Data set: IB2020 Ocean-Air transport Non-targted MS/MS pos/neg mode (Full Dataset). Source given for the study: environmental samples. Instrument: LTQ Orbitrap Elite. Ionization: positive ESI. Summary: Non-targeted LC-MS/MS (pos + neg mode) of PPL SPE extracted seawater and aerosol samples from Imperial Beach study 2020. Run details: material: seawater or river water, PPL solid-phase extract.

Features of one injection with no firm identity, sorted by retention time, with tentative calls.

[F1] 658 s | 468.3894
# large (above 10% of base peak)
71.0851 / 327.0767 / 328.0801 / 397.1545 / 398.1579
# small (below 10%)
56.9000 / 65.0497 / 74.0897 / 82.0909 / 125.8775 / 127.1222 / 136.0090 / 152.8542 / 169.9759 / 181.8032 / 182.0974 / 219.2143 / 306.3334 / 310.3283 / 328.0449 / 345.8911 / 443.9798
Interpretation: The ion is C24H54NO7+. This scan alone may not settle the call. Some main peaks are unassigned, so the spectrum may be mixed.

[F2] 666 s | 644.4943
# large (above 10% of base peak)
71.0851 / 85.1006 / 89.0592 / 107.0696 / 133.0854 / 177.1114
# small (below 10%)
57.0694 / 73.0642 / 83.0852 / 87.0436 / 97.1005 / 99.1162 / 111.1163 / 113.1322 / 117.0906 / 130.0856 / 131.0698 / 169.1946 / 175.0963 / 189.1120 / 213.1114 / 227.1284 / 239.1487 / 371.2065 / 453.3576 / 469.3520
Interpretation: [M+NH4]+ of C32H66O11; a weak lead is CCCCCCCCCCCCOCCOCCOCCOCCOCCOCCOCCOCCOCCOCCO or something close to it. Class: Organooxygen compounds. Confidence 0.52.
Peak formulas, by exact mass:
  57.0694 = C4H9+
  71.0851 = C5H11+
  73.0642 = C4H9O+
  85.1006 = C6H13+
  87.0436 = C4H7O2+
  89.0592 = C4H9O2+
  97.1005 = C7H13+
  107.0696 = C4H11O3+
  113.1322 = C8H17+
  117.0906 = C6H13O2+
  131.0698 = C6H11O3+
  133.0854 = C6H13O3+
  177.1114 = C8H17O4+
  213.1114 = C11H17O4+
Ranked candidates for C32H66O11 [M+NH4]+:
  0.52 CCCCCCCCCCCCOCCOCCOCCOCCOCCOCCOCCOCCOCCOCCO
  0.48 other

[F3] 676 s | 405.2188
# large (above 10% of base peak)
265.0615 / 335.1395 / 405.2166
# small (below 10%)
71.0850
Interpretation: Ion C23H34O4P+, likely [M+H]+ of C23H33O4P; structure open. Class: Organic phosphoric acids and derivatives. Confidence 0.86.
Peak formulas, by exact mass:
  71.0850 = C5H11+
  265.0615 = C13H14O4P+ (C10H20 lost)
  335.1395 = C18H24O4P+ (C5H10 lost)
  405.2166 = C23H34O4P+ (precursor)
Ranked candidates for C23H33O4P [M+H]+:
  0.17 CCC(C)(C)c1ccc(OP(=O)(OC)Oc2ccc(C(C)(C)CC)cc2)cc1 (in silico)
  0.83 other
